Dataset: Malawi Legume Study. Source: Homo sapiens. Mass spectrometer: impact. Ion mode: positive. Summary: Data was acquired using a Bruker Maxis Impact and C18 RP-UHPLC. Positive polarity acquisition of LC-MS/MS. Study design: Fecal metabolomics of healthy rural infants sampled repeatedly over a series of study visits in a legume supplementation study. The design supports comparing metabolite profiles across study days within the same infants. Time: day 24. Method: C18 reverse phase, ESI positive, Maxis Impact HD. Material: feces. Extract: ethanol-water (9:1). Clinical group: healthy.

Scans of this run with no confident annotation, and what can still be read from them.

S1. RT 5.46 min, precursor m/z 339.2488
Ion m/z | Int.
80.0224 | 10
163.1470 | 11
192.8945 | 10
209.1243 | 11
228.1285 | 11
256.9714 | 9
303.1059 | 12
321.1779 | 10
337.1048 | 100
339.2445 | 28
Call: Best ion formula, uncertain: C18H36NaO4+. A better scan would help confirm this. Some main peaks are unassigned, so the spectrum may be mixed.

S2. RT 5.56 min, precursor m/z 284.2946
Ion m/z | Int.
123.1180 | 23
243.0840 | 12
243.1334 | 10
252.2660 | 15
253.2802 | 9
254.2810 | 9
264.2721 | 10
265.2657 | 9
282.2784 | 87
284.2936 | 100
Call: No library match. Tentative formulas, best first: C18H38NO+ 0.79. Top candidate: [M+H]+ of C18H37NO.

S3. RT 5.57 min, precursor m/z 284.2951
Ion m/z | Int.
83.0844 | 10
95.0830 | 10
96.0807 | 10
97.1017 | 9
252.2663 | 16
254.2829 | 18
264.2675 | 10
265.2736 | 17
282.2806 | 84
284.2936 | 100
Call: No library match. Tentative formulas, best first: C18H38NO+ 0.17. Fragments with one fitting formula: 97.1017 C7H13+.

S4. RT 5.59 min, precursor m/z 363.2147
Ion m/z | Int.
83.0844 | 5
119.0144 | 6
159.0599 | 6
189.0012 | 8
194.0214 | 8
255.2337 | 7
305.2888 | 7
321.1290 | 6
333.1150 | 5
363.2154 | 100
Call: Ion formula C19H32NaO5+; adduct and structure open. This ion alone may not settle the call.

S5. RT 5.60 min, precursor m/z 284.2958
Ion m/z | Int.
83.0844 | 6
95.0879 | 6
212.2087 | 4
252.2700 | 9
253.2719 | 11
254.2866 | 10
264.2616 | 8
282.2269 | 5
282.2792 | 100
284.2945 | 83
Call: Best ion formula, uncertain: C18H38NO+.

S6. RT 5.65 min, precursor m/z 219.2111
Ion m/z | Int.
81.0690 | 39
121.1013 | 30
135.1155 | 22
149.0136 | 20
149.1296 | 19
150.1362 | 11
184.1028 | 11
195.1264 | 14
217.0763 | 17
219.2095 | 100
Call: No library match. Formula: undetermined. Fragments with one fitting formula: 121.1013 C9H13+.

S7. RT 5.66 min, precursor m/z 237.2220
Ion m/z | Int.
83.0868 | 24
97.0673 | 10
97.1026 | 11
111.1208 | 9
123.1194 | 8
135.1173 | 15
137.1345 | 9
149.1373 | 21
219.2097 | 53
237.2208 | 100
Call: Ion formula C16H29O+; adduct and structure open.

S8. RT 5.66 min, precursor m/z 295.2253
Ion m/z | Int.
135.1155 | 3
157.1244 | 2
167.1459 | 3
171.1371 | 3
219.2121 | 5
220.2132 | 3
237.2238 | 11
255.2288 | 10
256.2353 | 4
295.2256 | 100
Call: Best ion formula, uncertain: C18H31O3+. A better scan would help confirm this.

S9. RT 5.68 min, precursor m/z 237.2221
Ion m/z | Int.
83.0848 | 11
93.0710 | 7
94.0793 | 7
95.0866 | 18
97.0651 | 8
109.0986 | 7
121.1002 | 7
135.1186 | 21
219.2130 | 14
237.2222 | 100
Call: Ion formula C16H29O+; adduct and structure open.

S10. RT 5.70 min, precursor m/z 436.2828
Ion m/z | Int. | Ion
173.0224 | 14 | C3H10O6P+
264.2677 | 24 | 
265.2826 | 13 | 
268.2634 | 16 | C17H34NO+ (loss of C4H9O5P)
282.2735 | 14 | 
299.2591 | 95 | C18H35O3+ (loss of C3H8NO3P)
417.3357 | 10 | 
422.2710 | 23 | 
434.3338 | 13 | 
436.2825 | 100 | precursor
Call: Best ion formula, uncertain: C21H43NO6P+. Confidence 0.53.

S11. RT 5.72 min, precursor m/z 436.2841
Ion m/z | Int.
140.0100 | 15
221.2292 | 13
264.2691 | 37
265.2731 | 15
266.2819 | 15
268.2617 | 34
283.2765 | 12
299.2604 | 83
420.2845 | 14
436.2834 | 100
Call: Best ion formula, uncertain: C21H43NO6P+. A better scan would help confirm this.

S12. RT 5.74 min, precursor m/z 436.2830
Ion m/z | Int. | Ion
173.0178 | 15 | 
225.2231 | 14 | C15H29O+
264.2684 | 36 | C18H34N+ (loss of C3H9O6P)
265.2773 | 17 | 
268.2641 | 15 | C17H34NO+ (loss of C4H9O5P)
282.2824 | 12 | 
299.2600 | 91 | C18H35O3+ (loss of C3H8NO3P)
422.2708 | 24 | 
434.3429 | 15 | 
436.2828 | 100 | precursor
Call: Best ion formula, uncertain: C21H43NO6P+. A better scan would help confirm this. Confidence 0.66.

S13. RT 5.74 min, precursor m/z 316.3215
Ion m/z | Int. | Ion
79.0537 | 12 | C6H7+
149.0591 | 32 | 
209.0771 | 8 | 
278.2858 | 12 | 
280.2990 | 16 | 
296.2999 | 11 | 
297.2975 | 14 | 
298.3111 | 100 | C19H40NO+ (loss of H2O)
300.3211 | 9 | 
316.3204 | 75 | precursor
Call: C19H42NO2+; most likely C19H41NO2 as [M+H]+. No structure assigned. Confidence 0.72.

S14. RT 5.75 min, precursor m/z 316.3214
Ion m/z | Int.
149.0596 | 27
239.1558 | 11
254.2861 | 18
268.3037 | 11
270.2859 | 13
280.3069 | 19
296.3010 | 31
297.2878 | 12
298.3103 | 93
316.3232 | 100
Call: C19H42NO2+; most likely C19H41NO2 as [M+H]+. No structure assigned.

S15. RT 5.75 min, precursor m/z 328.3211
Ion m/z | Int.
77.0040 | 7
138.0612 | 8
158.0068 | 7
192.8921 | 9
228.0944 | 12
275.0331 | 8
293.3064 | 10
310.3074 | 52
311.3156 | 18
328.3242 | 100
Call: Best ion formula, uncertain: C20H42NO2+.

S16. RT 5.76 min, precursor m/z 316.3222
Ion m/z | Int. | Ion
95.0871 | 7 | 
149.0608 | 16 | 
254.2876 | 5 | 
268.2965 | 8 | 
296.2960 | 13 | 
297.3040 | 5 | 
298.2682 | 6 | 
298.3096 | 66 | C19H40NO+ (loss of H2O)
299.3133 | 14 | 
316.3203 | 100 | precursor
Call: Best ion formula, uncertain: C19H42NO2+. Confidence 0.55.

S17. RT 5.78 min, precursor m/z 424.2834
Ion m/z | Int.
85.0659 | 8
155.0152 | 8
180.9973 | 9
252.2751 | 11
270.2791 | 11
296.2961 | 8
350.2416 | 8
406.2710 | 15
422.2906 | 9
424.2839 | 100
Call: Best ion formula, uncertain: C20H43NO6P+. A better scan would help confirm this.

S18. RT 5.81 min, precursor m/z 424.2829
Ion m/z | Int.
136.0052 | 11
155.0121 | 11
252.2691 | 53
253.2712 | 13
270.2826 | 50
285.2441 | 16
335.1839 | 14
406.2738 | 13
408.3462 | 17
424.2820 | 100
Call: Best ion formula, uncertain: C20H43NO6P+. A better scan would help confirm this.

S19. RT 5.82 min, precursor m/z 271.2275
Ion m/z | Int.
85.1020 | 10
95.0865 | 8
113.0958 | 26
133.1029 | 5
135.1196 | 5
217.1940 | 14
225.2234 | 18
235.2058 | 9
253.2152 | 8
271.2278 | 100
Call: Ion formula C16H31O3+; adduct and structure open. A better scan would help confirm this.

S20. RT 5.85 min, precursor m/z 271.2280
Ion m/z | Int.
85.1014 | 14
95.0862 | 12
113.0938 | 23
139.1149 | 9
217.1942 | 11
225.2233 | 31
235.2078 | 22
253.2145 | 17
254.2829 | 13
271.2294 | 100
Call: Ion formula C16H31O3+; adduct and structure open. A better scan would help confirm this.

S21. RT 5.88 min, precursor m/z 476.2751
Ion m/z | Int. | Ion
164.0118 | 11 | 
313.2646 | 12 | 
314.2813 | 15 | 
337.2765 | 13 | 
339.2958 | 10 | 
433.2349 | 95 | C19H39NaO7P+ (loss of C2H5N)
434.2318 | 15 | C18H38NNaO7P+ (loss of C3H6)
437.3073 | 9 | 
447.7996 | 10 | 
476.2743 | 100 | precursor
Call: Probably LPE 16:0, C21H44NO7P, as [M+Na]+. Confidence 0.74.

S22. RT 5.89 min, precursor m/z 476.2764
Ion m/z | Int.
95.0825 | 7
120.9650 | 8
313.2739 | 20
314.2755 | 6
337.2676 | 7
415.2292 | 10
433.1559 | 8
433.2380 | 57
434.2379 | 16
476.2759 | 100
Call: Ion formula C21H44NNaO7P+; adduct and structure open.

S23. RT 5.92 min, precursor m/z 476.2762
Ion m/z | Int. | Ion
195.0063 | 8 | 
313.2772 | 16 | 
314.2730 | 5 | 
339.2829 | 7 | 
415.2236 | 9 | C19H37NaO6P+ (loss of C2H7NO)
433.1002 | 5 | 
433.2322 | 52 | C19H39NaO7P+ (loss of C2H5N)
434.2370 | 13 | 
467.2113 | 4 | 
476.2735 | 100 | precursor
Call: Probably LPE 16:0, C21H44NO7P, as [M+Na]+. Confidence 0.74.

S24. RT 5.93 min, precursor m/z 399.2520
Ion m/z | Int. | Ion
83.0880 | 9 | 
101.0947 | 24 | 
125.0009 | 13 | C2H6O4P+
199.0739 | 72 | C6H16O5P+
225.0979 | 15 | 
280.7776 | 8 | 
299.1624 | 100 | C12H28O6P+ (loss of C6H12O)
300.1658 | 13 | 
397.2921 | 68 | 
399.2521 | 85 | precursor
Call: Tentatively Tri(butoxyethyl)phosphate, CCCCOCCOP(=O)(OCCOCCCC)OCCOCCCC (C18H39O7P, [M+H]+). Class: Organic phosphoric acids and derivatives. Confidence 0.56.
Chance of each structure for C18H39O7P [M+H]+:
Tri(butoxyethyl)phosphate, CCCCOCCOP(=O)(OCCOCCCC)OCCOCCCC 76%
tris[1-(2-methylpropoxy)ethyl] phosphate, CC(C)COC(C)OP(=O)(OC(C)OCC(C)C)OC(C)OCC(C)C 8%
not listed 16%

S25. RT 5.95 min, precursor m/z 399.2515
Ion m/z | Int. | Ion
83.0854 | 4 | 
101.0975 | 15 | 
119.0869 | 5 | 
143.0130 | 6 | 
199.0742 | 43 | C6H16O5P+
255.1314 | 3 | 
299.1623 | 100 | C12H28O6P+ (loss of C6H12O)
300.1654 | 10 | 
397.2919 | 57 | 
399.2522 | 62 | precursor
Call: Tentatively Tri(butoxyethyl)phosphate, CCCCOCCOP(=O)(OCCOCCCC)OCCOCCCC or a related isomer (C18H39O7P, [M+H]+). Class: Organic phosphoric acids and derivatives. A better scan would help confirm this. Confidence 0.63.
Chance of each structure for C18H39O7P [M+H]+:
Tri(butoxyethyl)phosphate, CCCCOCCOP(=O)(OCCOCCCC)OCCOCCCC 54%
tris[1-(2-methylpropoxy)ethyl] phosphate, CC(C)COC(C)OP(=O)(OC(C)OCC(C)C)OC(C)OCC(C)C 6%
not listed 40%

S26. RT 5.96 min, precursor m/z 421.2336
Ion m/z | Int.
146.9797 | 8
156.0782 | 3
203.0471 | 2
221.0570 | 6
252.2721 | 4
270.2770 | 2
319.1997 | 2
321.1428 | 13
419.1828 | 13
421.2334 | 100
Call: Tentatively Tri(butoxyethyl)phosphate, CCCCOCCOP(=O)(OCCOCCCC)OCCOCCCC (C18H39O7P, [M+Na]+).

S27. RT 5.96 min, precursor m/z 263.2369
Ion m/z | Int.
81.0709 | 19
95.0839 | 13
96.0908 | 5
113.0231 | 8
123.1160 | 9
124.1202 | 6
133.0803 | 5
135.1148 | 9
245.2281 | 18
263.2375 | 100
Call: Ion formula C18H31O+; adduct and structure open.

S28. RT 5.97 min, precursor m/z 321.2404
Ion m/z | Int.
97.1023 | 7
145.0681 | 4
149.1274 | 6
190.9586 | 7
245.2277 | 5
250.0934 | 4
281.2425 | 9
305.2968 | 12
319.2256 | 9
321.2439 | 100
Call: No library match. Formula: undetermined. Fragments with one fitting formula: 97.1023 C7H13+.

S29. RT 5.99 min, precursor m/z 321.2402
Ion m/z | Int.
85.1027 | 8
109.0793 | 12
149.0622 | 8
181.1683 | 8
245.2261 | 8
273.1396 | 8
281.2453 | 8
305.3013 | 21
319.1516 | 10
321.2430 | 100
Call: Best ion formula, uncertain: C18H34NaO3+. A better scan would help confirm this.

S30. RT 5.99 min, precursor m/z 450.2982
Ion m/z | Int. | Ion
85.1026 | 2 | 
155.0108 | 3 | 
216.0657 | 4 | 
239.2370 | 4 | 
282.2792 | 13 | C18H36NO+ (loss of C4H9O5P)
313.2749 | 100 | C19H37O3+ (loss of C3H8NO3P)
313.3607 | 2 | 
393.2404 | 4 | C19H38O6P+ (loss of C3H7N)
436.2825 | 15 | C21H43NO6P+ (loss of CH2)
450.2996 | 8 | precursor
Call: A weak lead: LPE O-17:2, C22H44NO6P, [M+H]+. A better scan would help confirm this. Confidence 0.68.
